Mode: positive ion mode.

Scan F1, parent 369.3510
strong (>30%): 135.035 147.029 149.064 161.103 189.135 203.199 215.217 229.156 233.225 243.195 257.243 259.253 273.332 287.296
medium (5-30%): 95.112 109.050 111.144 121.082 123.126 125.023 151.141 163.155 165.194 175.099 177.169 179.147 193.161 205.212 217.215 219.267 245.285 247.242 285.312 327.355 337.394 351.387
The ion is C27H45+. A better scan would help confirm this. Some main peaks are unassigned, so the spectrum may be mixed. Elutes at 2047 s.

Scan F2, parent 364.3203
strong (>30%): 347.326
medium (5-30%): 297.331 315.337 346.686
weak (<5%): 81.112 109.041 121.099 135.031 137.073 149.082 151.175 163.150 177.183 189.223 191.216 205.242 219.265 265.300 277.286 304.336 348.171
The ion is C23H42NO2+. A better scan would help confirm this. Some main peaks are unassigned, so the spectrum may be mixed. Elutes at 2336 s.

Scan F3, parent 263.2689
strong (>30%): 132.138 [C7H18NO+]
medium (5-30%): 104.992 202.959 220.968 245.225
weak (<5%): 95.086 121.101 147.117 161.071 230.102 252.191
Best ion formula, uncertain: C14H35N2O2+. (p = 0.74). Elutes at 2025 s.

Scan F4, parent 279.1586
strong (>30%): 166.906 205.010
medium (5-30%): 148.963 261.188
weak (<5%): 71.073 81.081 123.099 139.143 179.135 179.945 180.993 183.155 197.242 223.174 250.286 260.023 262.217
Best ion formula, uncertain: C16H23O4+. A better scan would help confirm this. Some main peaks are unassigned, so the spectrum may be mixed. Elutes at 2281 s.

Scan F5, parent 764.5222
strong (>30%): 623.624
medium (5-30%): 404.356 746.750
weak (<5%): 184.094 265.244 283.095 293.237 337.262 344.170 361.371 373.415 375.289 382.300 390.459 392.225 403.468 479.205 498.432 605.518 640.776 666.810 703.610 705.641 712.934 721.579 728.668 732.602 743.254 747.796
The ion is C43H75NO8P+. A better scan would help confirm this. Some main peaks are unassigned, so the spectrum may be mixed. Elutes at 2188 s.

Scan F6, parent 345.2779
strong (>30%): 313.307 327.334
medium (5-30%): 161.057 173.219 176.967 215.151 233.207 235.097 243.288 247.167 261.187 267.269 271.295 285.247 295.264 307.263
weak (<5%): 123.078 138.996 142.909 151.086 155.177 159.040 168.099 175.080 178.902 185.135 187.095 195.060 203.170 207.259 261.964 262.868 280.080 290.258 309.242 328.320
The ion is C23H37O2+. A better scan would help confirm this. Some main peaks are unassigned, so the spectrum may be mixed. Elutes at 2140 s.

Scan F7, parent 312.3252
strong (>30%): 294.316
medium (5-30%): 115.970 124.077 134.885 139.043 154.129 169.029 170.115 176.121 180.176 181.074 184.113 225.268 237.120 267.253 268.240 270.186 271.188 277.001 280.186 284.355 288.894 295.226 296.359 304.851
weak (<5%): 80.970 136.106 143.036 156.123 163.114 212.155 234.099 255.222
The ion is C20H42NO+. Some main peaks are unassigned, so the spectrum may be mixed. Elutes at 2159 s.

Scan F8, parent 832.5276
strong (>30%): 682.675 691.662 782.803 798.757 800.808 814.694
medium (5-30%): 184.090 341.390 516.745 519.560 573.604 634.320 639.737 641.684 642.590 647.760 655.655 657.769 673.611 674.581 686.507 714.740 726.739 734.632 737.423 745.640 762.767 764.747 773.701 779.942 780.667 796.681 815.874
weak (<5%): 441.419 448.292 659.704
Best ion formula, uncertain: C43H79NO12P+. A better scan would help confirm this. Some main peaks are unassigned, so the spectrum may be mixed. Elutes at 2033 s.

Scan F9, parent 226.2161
strong (>30%): 185.106 208.207 [C14H26N+]
medium (5-30%): 69.004 82.996 86.079 94.110 150.040 166.062 190.147
weak (<5%): 154.972
Best ion formula, uncertain: C14H28NO+. (p = 0.78). Elutes at 2085 s.

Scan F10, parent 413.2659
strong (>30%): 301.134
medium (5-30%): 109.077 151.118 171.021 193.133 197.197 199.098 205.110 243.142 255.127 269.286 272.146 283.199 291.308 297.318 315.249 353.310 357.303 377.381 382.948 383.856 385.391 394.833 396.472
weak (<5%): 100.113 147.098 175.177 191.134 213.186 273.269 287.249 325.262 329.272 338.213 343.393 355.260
Best ion formula, uncertain: C24H38NaO4+. Some main peaks are unassigned, so the spectrum may be mixed. Elutes at 2265 s.

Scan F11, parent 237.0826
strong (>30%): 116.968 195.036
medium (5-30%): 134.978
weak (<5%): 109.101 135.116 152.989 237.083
Reads as calcium adduct ion (CaC8H21O3S+). (p = 0.93). Elutes at 2097 s.

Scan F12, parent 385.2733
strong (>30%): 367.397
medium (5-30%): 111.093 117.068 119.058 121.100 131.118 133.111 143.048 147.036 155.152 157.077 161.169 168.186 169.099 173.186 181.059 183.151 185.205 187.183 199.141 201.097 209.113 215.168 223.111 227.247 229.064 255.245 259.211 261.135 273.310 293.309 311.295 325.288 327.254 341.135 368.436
Small ions: 131.118 C6H15N2O+, 121.100 C9H13+. Elutes at 2164 s.

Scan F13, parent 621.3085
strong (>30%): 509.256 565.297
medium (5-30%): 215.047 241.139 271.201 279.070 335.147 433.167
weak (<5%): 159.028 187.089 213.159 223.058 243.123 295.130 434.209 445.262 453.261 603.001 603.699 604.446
The ion is C33H51O7P2+. A better scan would help confirm this. Some main peaks are unassigned, so the spectrum may be mixed. Elutes at 2256 s.

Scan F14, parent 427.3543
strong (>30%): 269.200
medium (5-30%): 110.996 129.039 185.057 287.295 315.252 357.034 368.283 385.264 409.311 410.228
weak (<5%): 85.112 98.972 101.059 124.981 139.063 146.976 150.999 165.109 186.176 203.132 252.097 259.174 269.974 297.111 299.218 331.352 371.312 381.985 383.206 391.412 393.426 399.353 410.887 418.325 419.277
Ranked ion formulas (unconfirmed): C24H47N2O4+ (score 0.10, explains 39%). Elutes at 2095 s.

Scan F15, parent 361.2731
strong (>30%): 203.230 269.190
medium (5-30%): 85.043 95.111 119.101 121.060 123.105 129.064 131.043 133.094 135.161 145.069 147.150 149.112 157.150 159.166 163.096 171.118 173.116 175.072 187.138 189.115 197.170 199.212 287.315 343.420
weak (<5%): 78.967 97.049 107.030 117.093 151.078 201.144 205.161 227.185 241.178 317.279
Best ion formula, uncertain: C23H37O3+. Some main peaks are unassigned, so the spectrum may be mixed. Elutes at 2184 s.

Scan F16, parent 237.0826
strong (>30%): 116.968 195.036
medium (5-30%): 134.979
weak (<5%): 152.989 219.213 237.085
Reads as calcium adduct ion (CaC8H21O3S+). (p = 0.93). Elutes at 2282 s.

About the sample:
Species: Papio anubis
Acquired on: LTQ Orbitrap Velos (Thermo Scientific)
Sample: material: fetal cardiac tissue
Data set: MetaboLights MTBLS426 - GNPS Sexual dimorphism in the fetal cardiac response to maternal nutrient restriction.
Tags: Papio anubis
Repository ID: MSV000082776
